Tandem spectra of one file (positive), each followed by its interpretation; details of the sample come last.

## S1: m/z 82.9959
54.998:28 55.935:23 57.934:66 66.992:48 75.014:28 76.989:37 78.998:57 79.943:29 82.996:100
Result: Reads as inorganic or metal-containing ion. This scan alone may not settle the call. Confidence 0.78. Eluted at 27.6 min.

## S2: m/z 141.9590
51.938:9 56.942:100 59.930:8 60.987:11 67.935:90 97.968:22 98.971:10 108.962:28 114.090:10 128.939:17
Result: Reads as inorganic or metal-containing ion. Confidence 0.80. Eluted at 27.6 min.

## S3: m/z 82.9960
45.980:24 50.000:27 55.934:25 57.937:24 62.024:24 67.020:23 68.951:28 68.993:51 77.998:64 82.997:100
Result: Reads as inorganic or metal-containing ion. This scan alone may not settle the call. Confidence 0.78. Eluted at 27.7 min.

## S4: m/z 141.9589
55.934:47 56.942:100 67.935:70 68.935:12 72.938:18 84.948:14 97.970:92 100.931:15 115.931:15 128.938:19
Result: Reads as inorganic or metal-containing ion. Confidence 0.80. Eluted at 27.7 min.

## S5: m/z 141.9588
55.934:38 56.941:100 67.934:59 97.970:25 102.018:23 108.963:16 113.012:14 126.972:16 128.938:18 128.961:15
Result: Reads as inorganic or metal-containing ion. Confidence 0.65. Eluted at 27.7 min.

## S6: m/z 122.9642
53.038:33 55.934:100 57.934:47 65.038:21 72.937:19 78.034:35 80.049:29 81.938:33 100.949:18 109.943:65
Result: Reads as inorganic or metal-containing ion. This scan alone may not settle the call. Confidence 0.78. Eluted at 27.7 min.

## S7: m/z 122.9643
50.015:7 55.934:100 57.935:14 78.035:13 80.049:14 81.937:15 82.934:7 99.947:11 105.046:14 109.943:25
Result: Reads as inorganic or metal-containing ion. Confidence 0.80. Eluted at 27.7 min.

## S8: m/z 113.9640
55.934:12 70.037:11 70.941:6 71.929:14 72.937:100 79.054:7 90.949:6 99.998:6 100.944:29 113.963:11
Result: Reads as inorganic or metal-containing ion. Confidence 0.80. Eluted at 27.7 min.

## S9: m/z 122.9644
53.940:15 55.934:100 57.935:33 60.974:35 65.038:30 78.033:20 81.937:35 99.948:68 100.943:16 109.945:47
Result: Reads as inorganic or metal-containing ion. Confidence 0.80. Eluted at 27.7 min.

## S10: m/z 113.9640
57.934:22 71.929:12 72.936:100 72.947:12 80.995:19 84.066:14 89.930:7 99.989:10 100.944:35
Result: Reads as inorganic or metal-containing ion. Confidence 0.80. Eluted at 27.7 min.

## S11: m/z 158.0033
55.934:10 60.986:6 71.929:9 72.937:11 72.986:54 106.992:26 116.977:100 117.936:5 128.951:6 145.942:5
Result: Reads as inorganic or metal-containing ion. Confidence 0.80. Eluted at 27.7 min.

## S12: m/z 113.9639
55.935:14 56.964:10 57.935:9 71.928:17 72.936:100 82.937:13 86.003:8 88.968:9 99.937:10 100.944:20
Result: Reads as inorganic or metal-containing ion. Confidence 0.80. Eluted at 27.7 min.

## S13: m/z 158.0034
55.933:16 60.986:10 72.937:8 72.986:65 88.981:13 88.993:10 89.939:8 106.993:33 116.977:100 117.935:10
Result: Reads as inorganic or metal-containing ion. Confidence 0.80. Eluted at 27.7 min.

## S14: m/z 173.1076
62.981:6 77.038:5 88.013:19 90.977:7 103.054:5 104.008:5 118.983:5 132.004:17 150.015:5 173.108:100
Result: Tentative composition C11H13N2+. This scan alone may not settle the call. Eluted at 27.7 min.

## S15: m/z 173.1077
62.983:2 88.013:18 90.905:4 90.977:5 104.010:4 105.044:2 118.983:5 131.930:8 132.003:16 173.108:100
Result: Tentative composition C11H13N2+. This scan alone may not settle the call. Eluted at 27.7 min.

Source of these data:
Species: Pseudomonas aeruginosa
MS platform: timsTOF Pro
This injection: time: grown to OD600 about 2; material: bacterial cell pellet; method: reversed-phase C18 LC-MS, ESI positive, timsTOF Pro; medium: LB medium; extract: methanol; strain: isolate Psae1837
Project: Pseudomonas aeruginosa clinical isolates
Keywords: Pseudomonas aeruginosa
